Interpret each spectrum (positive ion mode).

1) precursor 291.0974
159.0915,100 C10H11N2+
130.0650,64 C9H8N+
185.0711,55 C11H9N2O+
170.0598,37 C11H8NO+
188.0703,33 C11H10NO2+
132.0801,29 C9H10N+
227.0807,29 C13H11N2O2+ (loss of CH2O2 + H2O)
146.0597,24 C9H8NO+
245.0911,13
142.0643,12 C10H8N+
184.0747,11
200.0715,10 C12H10NO2+ (loss of C2H5NO3)
160.0933,9
144.0815,9 C10H10N+
201.1010,9
158.0824,8
157.0753,7 C10H9N2+
118.0654,7 C8H8N+
186.0742,6
171.0622,5
131.0694,5
189.0746,4
156.0802,4
228.0848,4
143.0689,3
187.0867,3
183.0924,3
231.0762,3
115.0553,3
181.0744,3
199.0854,3
147.0635,3
133.0821,2
167.0613,2
246.0949,2
182.0594,2
Interpretation: Tentatively Malonyltryptophan, O=C(O)CC(=O)NC(Cc1c[nH]c2ccccc12)C(=O)O (C14H14N2O5, [M+H]+). (p = 0.67). Elutes at 3.6 min.
Possible structures for C14H14N2O5 [M+H]+ (probability): Malonyltryptophan, O=C(O)CC(=O)NC(Cc1c[nH]c2ccccc12)C(=O)O 0.67 | not listed 0.33

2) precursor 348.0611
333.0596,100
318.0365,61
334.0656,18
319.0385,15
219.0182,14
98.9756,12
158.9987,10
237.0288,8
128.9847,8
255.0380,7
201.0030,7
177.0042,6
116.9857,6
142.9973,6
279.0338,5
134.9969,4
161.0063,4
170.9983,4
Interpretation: Neutral losses: C5H7NO3 to 219.0182. By mass alone: 142.9973 C5H3O5+. Formula: undetermined. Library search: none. Elutes at 3.7 min.

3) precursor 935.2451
147.0439,100 C9H7O2+
309.0969,69 C15H17O7+
333.0608,66 C16H13O8+
291.0865,18 C15H15O6+
310.1003,11
334.0641,11
148.0474,9
165.0545,6 C9H9O3+
127.0386,4
292.0903,3
Interpretation: Tentatively COc1c(O)cc2oc(-c3ccc(O)c(O)c3)c(OC3OC(COC4OC(CO)C(O)C(O)C4OC(=O)C=Cc4ccc(O)cc4)C(O)C(O)C3OC3OCC(O)(CO)C3O)c(=O)c2c1O or a related isomer (C42H46O24, [M+H]+). Class: Flavonoids. (p = 0.51). Elutes at 3.8 min.
Possible structures for C42H46O24 [M+H]+ (probability): COc1c(O)cc2oc(-c3ccc(O)c(O)c3)c(OC3OC(COC4OC(CO)C(O)C(O)C4OC(=O)C=Cc4ccc(O)cc4)C(O)C(O)C3OC3OCC(O)(CO)C3O)c(=O)c2c1O 0.12 | not listed 0.88

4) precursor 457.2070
133.1010,100 C10H13+
173.1315,33
159.0288,21 C6H7O5+
134.1039,19
127.0396,14 C6H7O3+
191.1468,13
145.0505,10 C6H9O4+
121.1006,9 C9H13+
123.0793,7
85.0280,7 C4H5O2+
145.1026,7
192.1431,7
81.0339,6 C5H5O+
97.0291,6 C5H5O2+
109.0662,6
177.0533,6
131.0832,6
149.1334,5 C11H17+
151.1132,5
Interpretation: Best ion formula, uncertain: C22H33O10+. This ion alone may not settle the call. (p = 0.87). Elutes at 3.9 min.

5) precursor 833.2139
177.0545,100 C10H9O3+
333.0606,49 C16H13O8+
339.1073,28 C16H19O8+
321.0969,11 C16H17O7+
178.0578,11
334.0639,9
340.1111,5
145.0284,4
127.0388,4
195.0659,3
322.0999,2
Interpretation: Tentatively COc1cc(C=CC(=O)OC2C(OCC3OC(Oc4c(-c5ccc(O)c(O)c5)oc5cc(O)c(OC)c(O)c5c4=O)C(O)C(O)C3O)OC(CO)C(O)C2O)ccc1O or a related isomer (C38H40O21, [M+H]+). Class: Flavonoids. (p = 0.53). Elutes at 4.0 min.
Possible structures for C38H40O21 [M+H]+ (probability): COc1cc(C=CC(=O)OC2C(OCC3OC(Oc4c(-c5ccc(O)c(O)c5)oc5cc(O)c(OC)c(O)c5c4=O)C(O)C(O)C3O)OC(CO)C(O)C2O)ccc1O 0.15 | COc1cc(C=CC(=O)OC2C(OC3C(Oc4c(-c5ccc(O)c(O)c5)oc5cc(O)c(OC)c(O)c5c4=O)OC(CO)C(O)C3O)OC(CO)C(O)C2O)ccc1O (in silico) 0.04 | not listed 0.81

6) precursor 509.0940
333.0607,100 C16H13O8+
347.0758,29 C17H15O8+
334.0641,22
318.0378,17 C15H10O8+•
332.0546,6
348.0805,5
509.0907,3 C22H21O14+ (precursor)
319.0407,3
335.0651,2
Interpretation: Best ion formula, uncertain: C22H21O14+. (p = 0.69). Elutes at 4.1 min.

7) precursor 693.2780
319.1288,100 C16H19N2O5+
301.1184,53 C16H17N2O4+
337.1397,21 C16H21N2O6+
204.0653,19 C11H10NO3+
320.1319,19
302.1214,10
259.1076,7 C14H15N2O3+
325.1185,6 C18H17N2O4+
357.1436,5 C19H21N2O5+
338.1436,4
675.2657,3
321.1346,3
205.0677,2
166.0867,2
Interpretation: Likely formula C35H40N4O11 ([M+H]+, ion C35H41N4O11+). Class: Tetrapyrroles and derivatives. (p = 0.73). Elutes at 4.1 min.
Possible structures for C35H40N4O11 [M+H]+ (probability): COC(=O)C1C(=O)c2c([nH]c(Cc3[nH]c(C=O)c(C)c3CCO)c2C)C1c1[nH]c(C=C2NC(=O)C(C(O)CO)=C2CO)c(C)c1CCC(=O)O (in silico) 0.11 | not listed 0.89

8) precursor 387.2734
205.1305,100 C10H18N2NaO+
178.1216,23 C9H14N4+•
204.0626,14 C7H9N4NaO2+•
206.1312,9
122.0617,8
259.1069,6
196.1282,6
205.0764,6
190.0487,5
214.0419,5
172.0374,5 C8H7NNaO2+
166.0820,4
383.0917,4
Interpretation: Best ion formula, uncertain: C20H36N4NaO2+. (p = 0.78). Elutes at 4.2 min.

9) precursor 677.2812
520.2079,100 C28H30N3O7+
521.2147,42 C25H33N2O10+
522.2172,29 C32H30N2O5+•
166.0846,9
506.1892,8
337.1219,7 C24H17O2+
488.1804,7 C27H26N3O6+
365.1428,7
355.1292,7 C19H19N2O5+
347.0758,6 C17H15O8+
367.1273,6
523.2249,6 C32H31N2O5+
474.1716,5
520.0978,5 C25H18N3O10+
177.0556,5 C10H9O3+
538.2189,5 C28H32N3O8+
368.1333,5 C17H22NO8+
490.1907,5
403.1904,4
323.0957,4
Interpretation: Likely formula C35H40N4O10 ([M+H]+, ion C35H41N4O10+). Class: Tetrapyrroles and derivatives. A better scan would help confirm this. (p = 0.90). Elutes at 4.3 min.

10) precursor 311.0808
156.0765,100 C6H10N3O2+
108.0446,40 C6H6NO+
156.0109,38 C6H6NO2S+
311.0802,17 C12H15N4O4S+ (precursor)
92.0498,17 C6H6N+
154.0619,12 C6H8N3O2+
245.1032,11 C12H13N4O2+ (loss of H2O2S)
155.0681,9
218.0228,9 C6H8N3O4S+ (loss of C6H7N)
173.0584,7
157.0798,6
230.0795,5
141.0536,4
110.0593,4
125.0585,3
127.0514,3
109.0472,2
157.0114,2
Interpretation: [M+H]+ of C12H14N4O4S, probably Sulfadimethoxine, COc1cc(NS(=O)(=O)c2ccc(N)cc2)nc(OC)n1. Class: Benzene and substituted derivatives. (p = 0.79). Elutes at 4.4 min.
Possible structures for C12H14N4O4S [M+H]+ (probability): Sulfadimethoxine, COc1cc(NS(=O)(=O)c2ccc(N)cc2)nc(OC)n1 0.79 | sulphamoprine, COc1cc(OC)nc(NS(=O)(=O)c2ccc(N)cc2)n1 0.09 | Sulfadoxine, COc1ncnc(NS(=O)(=O)c2ccc(N)cc2)c1OC 0.05 | not listed 0.07

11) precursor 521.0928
345.0606,100 C17H13O8+
346.0638,21
330.0374,12 C16H10O8+•
521.0923,6 C23H21O14+ (precursor)
347.0656,3
331.0406,2
Interpretation: Tentatively COc1c(-c2ccc(OC3OC(C(=O)O)C(O)C(O)C3O)c(O)c2)oc2cc3c(c(O)c2c1=O)OCO3 or a related isomer (C23H20O14, [M+H]+). Class: Flavonoids. (p = 0.51). Elutes at 4.6 min.
Possible structures for C23H20O14 [M+H]+ (probability): COc1c(-c2ccc(OC3OC(C(=O)O)C(O)C(O)C3O)c(O)c2)oc2cc3c(c(O)c2c1=O)OCO3 0.24 | not listed 0.76

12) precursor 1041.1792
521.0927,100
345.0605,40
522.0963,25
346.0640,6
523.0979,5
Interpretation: The ion is C46H41O28+. Some main peaks are unassigned, so the spectrum may be mixed. Elutes at 4.6 min.

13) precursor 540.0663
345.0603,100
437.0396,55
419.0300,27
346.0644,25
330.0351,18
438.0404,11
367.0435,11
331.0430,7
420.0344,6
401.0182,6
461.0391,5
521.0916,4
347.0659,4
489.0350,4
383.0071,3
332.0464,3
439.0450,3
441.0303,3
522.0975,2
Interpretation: Formula: undetermined. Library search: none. Elutes at 4.6 min.

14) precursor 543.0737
345.0609,100 C17H13O8+
437.0398,65
330.0360,31 C16H10O8+•
346.0643,24
419.0301,20
367.0421,18 C17H12NaO8+
438.0381,12
401.0215,8
331.0396,6
543.0790,6 C23H20NaO14+ (precursor)
461.0350,5 C20H13O13+ (loss of C3H7NaO)
368.0457,5
439.0481,5 C16H16NaO13+
521.0934,4
347.0569,4
420.0233,4
404.0083,3
423.0189,3
422.0231,3
479.0485,2
489.0314,2
402.0222,2
Interpretation: Tentatively COc1c(-c2ccc(OC3OC(C(=O)O)C(O)C(O)C3O)c(O)c2)oc2cc3c(c(O)c2c1=O)OCO3 or a related isomer (C23H20O14, [M+Na]+). (p = 0.51). Elutes at 4.6 min.
Possible structures for C23H20O14 [M+Na]+ (probability): COc1c(-c2ccc(OC3OC(C(=O)O)C(O)C(O)C3O)c(O)c2)oc2cc3c(c(O)c2c1=O)OCO3 0.27 | not listed 0.73

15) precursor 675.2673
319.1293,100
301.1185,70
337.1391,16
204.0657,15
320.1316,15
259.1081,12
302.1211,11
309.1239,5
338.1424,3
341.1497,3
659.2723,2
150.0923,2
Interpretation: Formula candidates: C35H39N4O10+ 0.08. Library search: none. Elutes at 4.9 min.

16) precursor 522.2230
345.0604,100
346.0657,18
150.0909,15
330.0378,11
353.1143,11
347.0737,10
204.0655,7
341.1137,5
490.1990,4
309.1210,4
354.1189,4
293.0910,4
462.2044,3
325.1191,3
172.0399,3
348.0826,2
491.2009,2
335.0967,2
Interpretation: Formula candidates: C24H38NNaO8P+ 0.24. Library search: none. Elutes at 4.9 min.

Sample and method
Source given for the study: food metagenome
Acquired on: maXis
Food category: food_source_plant
Method: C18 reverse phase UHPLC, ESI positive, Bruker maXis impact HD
Extract: ethanol-water (19:1)
Setting: solid material, frozen
Material: Spinach_raw
Project: GFOP - Food - Beverage - Data set 1
